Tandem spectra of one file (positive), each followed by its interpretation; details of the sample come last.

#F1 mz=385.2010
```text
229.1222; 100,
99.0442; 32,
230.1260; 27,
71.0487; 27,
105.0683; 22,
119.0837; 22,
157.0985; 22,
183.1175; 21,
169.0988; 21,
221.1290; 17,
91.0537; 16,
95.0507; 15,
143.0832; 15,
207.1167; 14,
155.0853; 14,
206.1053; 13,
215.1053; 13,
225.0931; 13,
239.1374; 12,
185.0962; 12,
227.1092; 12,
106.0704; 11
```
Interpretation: Tentative composition C23H29O5+. Observed at 210 s.

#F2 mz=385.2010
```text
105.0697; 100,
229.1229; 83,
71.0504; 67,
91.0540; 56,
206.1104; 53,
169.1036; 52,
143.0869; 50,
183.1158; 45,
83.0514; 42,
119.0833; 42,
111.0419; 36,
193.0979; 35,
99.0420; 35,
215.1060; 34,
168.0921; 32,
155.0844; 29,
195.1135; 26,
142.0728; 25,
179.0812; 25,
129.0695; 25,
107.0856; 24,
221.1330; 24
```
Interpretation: Ion C23H29O5+, likely [M+H]+ of C23H28O5; structure open. Observed at 211 s.

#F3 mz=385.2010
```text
91.0549; 100 [C7H7+],
71.0486; 99 [C4H7O+],
142.0760; 89,
105.0677; 76,
119.0842; 65,
169.1009; 60 [C13H13+],
83.0499; 60 [C5H7O+],
155.0872; 54,
95.0492; 50 [C6H7O+],
168.0915; 49,
205.1012; 48 [C16H13+],
55.0560; 47,
143.0829; 45,
193.1015; 43 [C15H13+],
156.0912; 41,
206.1147; 40,
129.0701; 40 [C10H9+],
117.0650; 39,
154.0787; 38 [C12H10+•],
153.0682; 37,
107.0858; 37 [C8H11+],
165.0714; 36
```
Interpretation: Ion C23H29O5+, likely [M+H]+ of C23H28O5; structure open. Confidence 0.79. Observed at 211 s.

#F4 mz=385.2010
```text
105.0703; 100 [C8H9+],
91.0548; 90 [C7H7+],
77.0398; 50 [C6H5+],
141.0687; 46 [C11H9+],
165.0682; 46,
155.0842; 40 [C12H11+],
142.0764; 35 [C11H10+•],
156.0894; 34,
166.0745; 34,
128.0629; 32 [C10H8+•],
153.0699; 32 [C12H9+],
95.0488; 28 [C6H7O+],
119.0841; 27,
129.0679; 27,
71.0496; 26 [C4H7O+],
152.0606; 25,
55.0553; 22 [C4H7+],
93.0737; 21,
154.9301; 21,
206.1071; 19,
167.0800; 18,
143.0835; 18
```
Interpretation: Ion C23H29O5+, likely [M+H]+ of C23H28O5; structure open. Confidence 0.82. Observed at 211 s.

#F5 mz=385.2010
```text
77.0382; 100 [C6H5+],
141.0693; 93 [C11H9+],
165.0699; 92 [C13H9+],
91.0542; 89 [C7H7+],
153.0697; 84 [C12H9+],
115.0548; 81 [C9H7+],
128.0607; 80,
189.0699; 49 [C15H9+],
79.0559; 45,
129.0705; 44 [C10H9+],
178.0772; 44 [C14H10+•],
152.0622; 41 [C12H8+•],
105.0695; 29 [C8H9+],
166.0731; 28,
142.0768; 28 [C11H10+•],
154.0779; 26 [C12H10+•],
116.0564; 20,
103.0540; 20 [C8H7+],
78.0444; 19,
92.0581; 19,
177.0737; 18,
115.0893; 17
```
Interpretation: Tentative composition C23H29O5+. Confidence 0.51. Observed at 212 s.

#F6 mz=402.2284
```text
229.1230; 100 [C15H17O2+],
385.2013; 44 [C23H29O5+ (loss of NH3)],
402.2284; 24 [C23H32NO5+ (precursor)],
99.0451; 18 [C5H7O2+],
230.1263; 16,
267.1382; 13 [C18H19O2+],
386.2049; 11,
105.0711; 11 [C8H9+],
227.1078; 10 [C15H15O2+],
221.1317; 10 [C17H17+],
71.0505; 9,
183.1176; 8 [C14H15+],
157.1014; 8 [C12H13+],
195.1173; 8 [C15H15+],
215.1065; 8 [C14H15O2+],
169.1007; 7 [C13H13+],
119.0856; 7 [C9H11+],
239.1411; 7,
111.0446; 6 [C6H7O2+],
223.1140; 6,
95.0512; 5,
225.0977; 5
```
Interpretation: Tentative composition C23H32NO5+. Another ion of the same compound would help confirm this. Confidence 0.54. Observed at 213 s.

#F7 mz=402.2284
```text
229.1227; 100 [C15H17O2+],
71.0506; 40,
105.0706; 40 [C8H9+],
183.1171; 32 [C14H15+],
99.0448; 31 [C5H7O2+],
169.1001; 25 [C13H13+],
119.0862; 22 [C9H11+],
155.0858; 20 [C12H11+],
157.1015; 20 [C12H13+],
91.0552; 19 [C7H7+],
143.0862; 19 [C11H11+],
83.0506; 18,
221.1316; 18 [C17H17+],
195.1177; 18 [C15H15+],
230.1240; 18,
193.1009; 18 [C15H13+],
95.0506; 18,
206.1093; 17 [C16H14+•],
181.0995; 15,
215.1057; 15 [C14H15O2+],
111.0445; 15 [C6H7O2+],
197.0964; 14 [C14H13O+]
```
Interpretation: Tentative composition C23H32NO5+. Another ion of the same compound would help confirm this. Confidence 0.50. Observed at 213 s.

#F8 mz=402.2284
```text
71.0505; 100,
105.0708; 99 [C8H9+],
91.0556; 65,
155.0859; 61 [C12H11+],
169.1012; 54 [C13H13+],
83.0504; 47,
143.0855; 45 [C11H11+],
183.1173; 44 [C14H15+],
157.1010; 43 [C12H13+],
119.0857; 43 [C9H11+],
206.1086; 39 [C16H14+•],
142.0772; 38 [C11H10+•],
229.1220; 38 [C15H17O2+],
193.1008; 32 [C15H13+],
165.0696; 30 [C13H9+],
179.0854; 30 [C14H11+],
95.0502; 29 [C6H7O+],
156.0939; 28 [C12H12+•],
141.0702; 28 [C11H9+],
168.0925; 27 [C13H12+•],
129.0705; 25 [C10H9+],
167.0849; 25 [C13H11+]
```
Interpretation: Tentative composition C23H32NO5+. Another ion of the same compound would help confirm this. Confidence 0.54. Observed at 213 s.

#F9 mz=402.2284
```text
105.0712; 100,
91.0551; 88 [C7H7+],
71.0504; 79 [C4H7O+],
155.0845; 60 [C12H11+],
142.0774; 53 [C11H10+•],
165.0701; 53 [C13H9+],
83.0502; 51 [C5H7O+],
141.0697; 47 [C11H9+],
119.0855; 46 [C9H11+],
129.0694; 45 [C10H9+],
154.0775; 41 [C12H10+•],
143.0856; 38 [C11H11+],
128.0623; 38 [C10H8+•],
168.0932; 37 [C13H12+•],
206.1089; 36 [C16H14+•],
169.1008; 35 [C13H13+],
179.0863; 35 [C14H11+],
153.0703; 34 [C12H9+],
55.0557; 33,
79.0550; 32 [C6H7+],
157.1008; 30 [C12H13+],
95.0511; 29
```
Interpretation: Tentative composition C23H32NO5+. Another ion of the same compound would help confirm this. Confidence 0.60. Observed at 214 s.

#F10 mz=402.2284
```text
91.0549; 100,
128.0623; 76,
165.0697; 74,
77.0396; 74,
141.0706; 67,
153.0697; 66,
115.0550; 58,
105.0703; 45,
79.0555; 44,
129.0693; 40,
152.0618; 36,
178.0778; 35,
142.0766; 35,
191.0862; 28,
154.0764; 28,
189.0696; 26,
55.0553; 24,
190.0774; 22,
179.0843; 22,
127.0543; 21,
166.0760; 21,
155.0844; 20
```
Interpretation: Low-mass fragments fit 141.0706 C11H9+, 129.0693 C10H9+, 127.0543 C10H7+, 115.0550 C9H7+, 105.0703 C8H9+, 91.0549 C7H7+, 77.0396 C6H5+, 55.0553 C4H7+. Possible markers: 91.0549 (benzyl or tropylium). Candidate ion formulas, none certain: C23H32NO5+ 0.36. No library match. Observed at 214 s.

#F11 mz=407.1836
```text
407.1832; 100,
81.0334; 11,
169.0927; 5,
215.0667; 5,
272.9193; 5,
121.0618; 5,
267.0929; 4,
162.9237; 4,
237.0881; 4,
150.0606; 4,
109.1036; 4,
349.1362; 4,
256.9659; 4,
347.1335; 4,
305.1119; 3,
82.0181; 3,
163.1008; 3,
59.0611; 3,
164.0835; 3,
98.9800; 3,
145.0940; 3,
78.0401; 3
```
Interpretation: Tentative composition C23H28NaO5+. Another ion of the same compound would help confirm this. Observed at 215 s.

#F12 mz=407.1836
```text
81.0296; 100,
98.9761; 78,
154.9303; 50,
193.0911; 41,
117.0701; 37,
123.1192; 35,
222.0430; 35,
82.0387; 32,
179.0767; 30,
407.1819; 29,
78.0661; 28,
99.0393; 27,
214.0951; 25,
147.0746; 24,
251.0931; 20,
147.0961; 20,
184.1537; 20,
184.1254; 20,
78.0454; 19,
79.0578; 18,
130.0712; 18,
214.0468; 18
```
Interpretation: Tentative composition C23H28NaO5+. Another ion of the same compound would help confirm this. Much of the strong signal is not assigned to this ion. Observed at 215 s.

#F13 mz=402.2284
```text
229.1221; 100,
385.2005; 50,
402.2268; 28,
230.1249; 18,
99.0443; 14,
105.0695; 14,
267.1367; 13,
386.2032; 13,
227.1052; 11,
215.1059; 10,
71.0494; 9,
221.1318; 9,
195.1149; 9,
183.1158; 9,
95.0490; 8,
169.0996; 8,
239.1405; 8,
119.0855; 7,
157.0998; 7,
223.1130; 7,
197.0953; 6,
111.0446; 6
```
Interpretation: Losses from the precursor: NH3 to 385.2005. Low-mass fragments fit 119.0855 C9H11+, 105.0695 C8H9+. Formula: undetermined. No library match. Observed at 220 s.

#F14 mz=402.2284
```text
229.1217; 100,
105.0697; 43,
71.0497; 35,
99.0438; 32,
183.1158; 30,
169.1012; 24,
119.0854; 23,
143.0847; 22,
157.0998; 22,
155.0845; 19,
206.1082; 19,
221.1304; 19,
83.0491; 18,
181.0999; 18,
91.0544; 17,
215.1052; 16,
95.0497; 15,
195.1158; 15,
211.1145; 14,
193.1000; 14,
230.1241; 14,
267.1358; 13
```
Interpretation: Low-mass fragments fit 169.1012 C13H13+, 119.0854 C9H11+, 105.0697 C8H9+, 95.0497 C6H7O+, 91.0544 C7H7+, 71.0497 C4H7O+. Possible markers: 91.0544 (benzyl or tropylium). Formula: undetermined. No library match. Observed at 220 s.

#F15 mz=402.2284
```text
105.0702; 100 [C8H9+],
91.0544; 75 [C7H7+],
71.0497; 65 [C4H7O+],
155.0840; 54,
142.0767; 52 [C11H10+•],
141.0696; 47 [C11H9+],
165.0681; 45,
83.0498; 43 [C5H7O+],
119.0853; 39 [C9H11+],
206.1061; 37,
169.1008; 37 [C13H13+],
153.0691; 36 [C12H9+],
129.0694; 36 [C10H9+],
179.0850; 32 [C14H11+],
95.0498; 32 [C6H7O+],
79.0548; 32 [C6H7+],
166.0755; 32,
143.0836; 32,
154.0749; 30,
157.1011; 28 [C12H13+],
168.0923; 28 [C13H12+•],
205.0990; 26
```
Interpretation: Tentative composition C23H32NO5+. Another ion of the same compound would help confirm this. Confidence 0.80. Observed at 221 s.

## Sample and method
Organism or sample type: Sarcandra glabra
Acquired on: 6520B Q-TOF LC/MS
Preparation in this study: Purified compound standards analysed by LC-MS/MS on an Agilent 6520B Q-TOF in positive ion mode.
Material: lindenane sesquiterpenoid standard, formula C23H28O5
Run type: standard
Study: Lindenane sesquiterpenoids from Sarcandra glabra
